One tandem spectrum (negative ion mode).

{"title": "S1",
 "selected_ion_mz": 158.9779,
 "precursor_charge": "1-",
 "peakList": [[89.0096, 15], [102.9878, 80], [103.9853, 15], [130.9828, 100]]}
Reads as magnesium adduct ion (MgC3H3O6-). A better scan would help confirm this. Retention time: 189 s. Collision energy 57.

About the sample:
Mass spectrometer: Thermo Q Exactive HF hybrid Orbitrap
Run details: run type: medium control; dose: 20 µM; medium: Brain Heart Infusion; material: bacterial growth medium; factor: Clarithromycin; sample source: bacterial growth media
Project: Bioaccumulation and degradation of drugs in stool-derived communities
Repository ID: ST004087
